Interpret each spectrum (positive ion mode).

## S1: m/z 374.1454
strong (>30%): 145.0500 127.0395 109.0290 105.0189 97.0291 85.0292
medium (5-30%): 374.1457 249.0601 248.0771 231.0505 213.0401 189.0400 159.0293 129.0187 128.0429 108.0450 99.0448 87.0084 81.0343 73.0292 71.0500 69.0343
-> [M+NH4]+ of C16H20O9; a weak lead is O=C(O)CC(=O)OCC1OC(OCc2ccccc2)C(O)C(O)C1O or something close to it. (p = 0.52). tR 10.1 min.
Candidates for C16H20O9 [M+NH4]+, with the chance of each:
- O=C(O)CC(=O)OCC1OC(OCc2ccccc2)C(O)C(O)C1O 0.32
- none of these 0.68
Peak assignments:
- 69.0343: C4H5O+
- 71.0500: C4H7O+
- 73.0292: C3H5O2+
- 81.0343: C5H5O+
- 85.0292: C4H5O2+
- 87.0084: C3H3O3+
- 97.0291: C5H5O2+
- 99.0448: C5H7O2+
- 105.0189: C3H5O4+
- 109.0290: C6H5O2+
- 127.0395: C6H7O3+
- 129.0187: C5H5O4+
- 145.0500: C6H9O4+
- 159.0293: C6H7O5+
- 189.0400: C7H9O6+
- 213.0401: C9H9O6+
- 231.0505: C9H11O7+
- 248.0771: C9H14NO7+
- 374.1457: C16H24NO9+ precursor

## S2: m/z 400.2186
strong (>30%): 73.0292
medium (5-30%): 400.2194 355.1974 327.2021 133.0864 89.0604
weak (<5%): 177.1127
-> Best ion formula, uncertain: C16H34NO10+. (p = 0.65). tR 10.1 min.
Candidates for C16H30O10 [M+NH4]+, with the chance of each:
- O=C(O)CCOCCOCCOCCOCCOCCOCCC(=O)O 0.38
- O=COCCOCCOCCOCCOCCOCCOCCOC=O (in silico) 0.03
- none of these 0.59
Peak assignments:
- 73.0292: C3H5O2+
- 89.0604: C4H9O2+
- 133.0864: C6H13O3+
- 177.1127: C8H17O4+
- 355.1974: C15H31O9+ (CH3NO lost)
- 400.2194: C16H34NO10+ precursor

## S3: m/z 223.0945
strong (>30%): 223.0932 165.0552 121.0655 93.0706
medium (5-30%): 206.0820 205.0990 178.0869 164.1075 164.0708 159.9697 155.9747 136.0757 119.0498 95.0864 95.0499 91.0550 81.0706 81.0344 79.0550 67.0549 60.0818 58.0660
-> Fragments with one fitting formula: 95.0864 C7H11+, 95.0499 C6H7O+, 93.0706 C7H9+, 81.0706 C6H9+, 81.0344 C5H5O+, 79.0550 C6H7+, 67.0549 C5H7+. tR 10.1 min.

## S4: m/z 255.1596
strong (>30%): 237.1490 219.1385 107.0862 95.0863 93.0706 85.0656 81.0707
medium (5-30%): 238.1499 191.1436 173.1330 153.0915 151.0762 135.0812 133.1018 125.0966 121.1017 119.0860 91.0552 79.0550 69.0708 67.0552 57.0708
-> Likely formula C14H22O4 ([M+H]+, ion C14H23O4+). (p = 0.81). tR 10.1 min.
Peak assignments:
- 57.0708: C4H9+
- 67.0552: C5H7+
- 69.0708: C5H9+
- 79.0550: C6H7+
- 81.0707: C6H9+
- 85.0656: C5H9O+
- 91.0552: C7H7+
- 93.0706: C7H9+
- 95.0863: C7H11+
- 107.0862: C8H11+
- 119.0860: C9H11+
- 121.1017: C9H13+
- 125.0966: C8H13O+
- 133.1018: C10H13+
- 135.0812: C9H11O+
- 151.0762: C9H11O2+
- 153.0915: C9H13O2+
- 173.1330: C13H17+ (CH6O4 lost)
- 191.1436: C13H19O+ (CH2O2 + H2O lost)
- 219.1385: C14H19O2+ (2 H2O lost)
- 237.1490: C14H21O3+ (H2O lost)

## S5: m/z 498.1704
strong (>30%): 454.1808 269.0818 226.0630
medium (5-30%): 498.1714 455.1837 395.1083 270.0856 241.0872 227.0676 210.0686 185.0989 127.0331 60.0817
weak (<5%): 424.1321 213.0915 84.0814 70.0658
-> Candidate ion formulas, none certain: C25H28N3O6S+ (score 0.44, explains 82%). tR 10.1 min.

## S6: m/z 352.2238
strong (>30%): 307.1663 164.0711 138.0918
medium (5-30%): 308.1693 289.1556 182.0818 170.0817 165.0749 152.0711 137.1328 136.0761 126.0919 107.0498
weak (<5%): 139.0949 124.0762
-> Best ion formula, uncertain: C18H30N3O4+. (p = 0.53). tR 10.1 min.
Peak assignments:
- 107.0498: C7H7O+
- 124.0762: C7H10NO+
- 126.0919: C7H12NO+
- 136.0761: C8H10NO+
- 137.1328: C10H17+
- 138.0918: C8H12NO+
- 152.0711: C8H10NO2+
- 164.0711: C9H10NO2+
- 170.0817: C8H12NO3+
- 182.0818: C9H12NO3+
- 289.1556: C16H21N2O3+ (C2H9NO lost)
- 307.1663: C16H23N2O4+ (C2H7N lost)

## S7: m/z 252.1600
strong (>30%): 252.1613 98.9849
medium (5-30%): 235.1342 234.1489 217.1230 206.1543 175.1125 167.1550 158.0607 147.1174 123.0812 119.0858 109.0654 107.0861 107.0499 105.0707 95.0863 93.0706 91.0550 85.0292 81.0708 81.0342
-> Ion formula C14H22NO3+; adduct and structure open. (p = 0.99). tR 10.1 min.
Peak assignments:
- 81.0342: C5H5O+
- 81.0708: C6H9+
- 85.0292: C4H5O2+
- 91.0550: C7H7+
- 93.0706: C7H9+
- 95.0863: C7H11+
- 105.0707: C8H9+
- 107.0499: C7H7O+
- 107.0861: C8H11+
- 109.0654: C7H9O+
- 119.0858: C9H11+
- 123.0812: C8H11O+
- 147.1174: C11H15+
- 175.1125: C12H15O+ (C2H7NO2 lost)
- 206.1543: C13H20NO+ (CH2O2 lost)
- 217.1230: C14H17O2+ (H2O + NH3 lost)
- 235.1342: C14H19O3+ (NH3 lost)
- 252.1613: C14H22NO3+ precursor

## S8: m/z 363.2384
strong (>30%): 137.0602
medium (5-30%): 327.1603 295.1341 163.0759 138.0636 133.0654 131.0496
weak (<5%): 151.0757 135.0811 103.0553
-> Likely formula C18H34O7 ([M+H]+, ion C18H35O7+). This scan alone may not settle the call. (p = 0.85). tR 10.1 min.
Peak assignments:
- 103.0553: C8H7+
- 131.0496: C9H7O+
- 133.0654: C9H9O+
- 135.0811: C9H11O+
- 137.0602: C8H9O2+
- 151.0757: C9H11O2+
- 163.0759: C10H11O2+

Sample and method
Organism or sample type: Cyrtopodium glutiniferum
Instrument: Q Exactive Plus
Preparation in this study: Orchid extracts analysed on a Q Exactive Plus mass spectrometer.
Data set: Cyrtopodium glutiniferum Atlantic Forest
